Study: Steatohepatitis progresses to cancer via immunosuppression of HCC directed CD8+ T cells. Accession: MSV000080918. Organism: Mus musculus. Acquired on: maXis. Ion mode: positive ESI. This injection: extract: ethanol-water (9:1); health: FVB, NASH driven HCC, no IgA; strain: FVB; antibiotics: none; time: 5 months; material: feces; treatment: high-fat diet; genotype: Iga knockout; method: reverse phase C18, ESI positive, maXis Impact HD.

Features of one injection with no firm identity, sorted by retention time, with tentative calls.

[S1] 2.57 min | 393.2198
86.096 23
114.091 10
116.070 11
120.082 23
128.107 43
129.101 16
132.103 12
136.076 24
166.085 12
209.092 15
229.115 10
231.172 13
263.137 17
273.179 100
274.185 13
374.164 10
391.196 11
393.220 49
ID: Fragments with one fitting formula: 116.070 C5H10NO2+, 86.096 C5H12N+. Commonly read as 86.096 (leucine or isoleucine immonium), though other structures fit. Tentative formulas, best first: C17H33N2O8+ (score 0.14, explains 89%).

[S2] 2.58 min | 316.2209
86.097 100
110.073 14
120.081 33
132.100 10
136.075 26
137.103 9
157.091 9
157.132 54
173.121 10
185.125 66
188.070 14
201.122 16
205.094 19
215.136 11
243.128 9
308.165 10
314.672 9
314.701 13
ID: Tentative composition C15H30N3O4+. This scan alone may not settle the call.
Fragment ions: 215.136 C10H19N2O3+ (C5H11NO lost); 201.122 C9H17N2O3+ (C6H13NO lost); 157.132 C8H17N2O+ (C7H13NO3 lost); 136.075 C8H10NO+ (C7H20N2O3 lost); 132.100 C6H14NO2+ (C9H16N2O2 lost); 120.081 C8H10N+ (C7H20N2O4 lost); 86.097 C5H12N+
Possible structures for C15H29N3O4 [M+H]+ (probability): Leu-Ala-Leu, CC(C)CC(N)C(=O)NC(C)C(=O)NC(CC(C)C)C(=O)O: 11%; Ala-Ile-Ile, CCC(C)C(NC(=O)C(NC(=O)C(C)N)C(C)CC)C(=O)O: 3%; Ile-Ala-Ile, CCC(C)C(N)C(=O)NC(C)C(=O)NC(C(=O)O)C(C)CC: 3%; none of these: 83%

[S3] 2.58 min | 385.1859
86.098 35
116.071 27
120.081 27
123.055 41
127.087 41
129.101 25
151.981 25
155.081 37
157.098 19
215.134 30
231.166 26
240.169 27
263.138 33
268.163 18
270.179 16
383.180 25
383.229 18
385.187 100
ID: Fragments with one fitting formula: 116.071 C5H10NO2+, 86.098 C5H12N+. Commonly read as 86.098 (leucine or isoleucine immonium), though other structures fit.

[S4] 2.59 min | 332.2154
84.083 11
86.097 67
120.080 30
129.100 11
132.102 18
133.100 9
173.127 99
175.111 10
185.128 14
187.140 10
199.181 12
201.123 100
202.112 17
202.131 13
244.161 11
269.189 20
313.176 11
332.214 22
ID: Likely formula C15H29N3O5 ([M+H]+, ion C15H30N3O5+). This scan alone may not settle the call.
Fragment ions: 332.214 C15H30N3O5+ precursor; 202.131 C12H16N3+ (C3H14O5 lost); 201.123 C9H17N2O3+ (C6H13NO2 lost); 199.181 C11H23N2O+ (C4H7NO4 lost); 185.128 C9H17N2O2+ (C6H13NO3 lost); 175.111 C12H15O+ (C3H15N3O4 lost); 173.127 C8H17N2O2+ (C7H13NO3 lost); 133.100 C10H13+ (C5H17N3O5 lost); 132.102 C6H14NO2+; 129.100 C6H13N2O+; 120.080 C8H10N+; 86.097 C5H12N+

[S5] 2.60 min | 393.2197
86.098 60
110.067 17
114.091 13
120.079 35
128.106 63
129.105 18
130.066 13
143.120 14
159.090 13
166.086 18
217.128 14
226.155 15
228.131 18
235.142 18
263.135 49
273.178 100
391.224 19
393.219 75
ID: Unknown.

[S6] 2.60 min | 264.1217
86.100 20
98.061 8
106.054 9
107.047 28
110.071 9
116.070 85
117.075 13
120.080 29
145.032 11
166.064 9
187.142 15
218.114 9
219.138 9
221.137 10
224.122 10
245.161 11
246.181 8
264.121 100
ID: Likely formula C14H17NO4 ([M+H]+, ion C14H18NO4+).
Fragment ions: 264.121 C14H18NO4+ precursor; 166.064 C12H8N+ (C2H10O4 lost); 120.080 C8H10N+ (C6H8O4 lost); 116.070 C5H10NO2+ (C9H8O2 lost); 107.047 C7H7O+ (C7H11NO3 lost); 98.061 C5H8NO+ (C9H10O3 lost)

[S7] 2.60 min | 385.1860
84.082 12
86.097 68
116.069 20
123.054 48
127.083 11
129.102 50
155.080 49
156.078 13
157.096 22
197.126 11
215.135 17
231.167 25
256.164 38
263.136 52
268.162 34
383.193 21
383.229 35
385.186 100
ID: Fragments with one fitting formula: 116.069 C5H10NO2+, 86.097 C5H12N+, 84.082 C5H10N+. Commonly read as 86.097 (leucine or isoleucine immonium), 84.082 (lysine or pipecolate immonium), though other structures fit.

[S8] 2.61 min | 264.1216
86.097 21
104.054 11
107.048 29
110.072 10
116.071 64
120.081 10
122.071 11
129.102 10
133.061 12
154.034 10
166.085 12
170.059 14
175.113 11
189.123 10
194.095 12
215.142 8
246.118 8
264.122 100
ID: Likely formula C14H17NO4 ([M+H]+, ion C14H18NO4+).
Fragment ions: 264.122 C14H18NO4+ precursor; 175.113 C12H15O+ (C2H3NO3 lost); 170.059 C11H8NO+ (C3H10O3 lost); 166.085 C9H12NO2+ (C5H6O2 lost); 120.081 C8H10N+ (C6H8O4 lost); 116.071 C5H10NO2+ (C9H8O2 lost); 107.048 C7H7O+ (C7H11NO3 lost); 86.097 C5H12N+ (C9H6O4 lost)
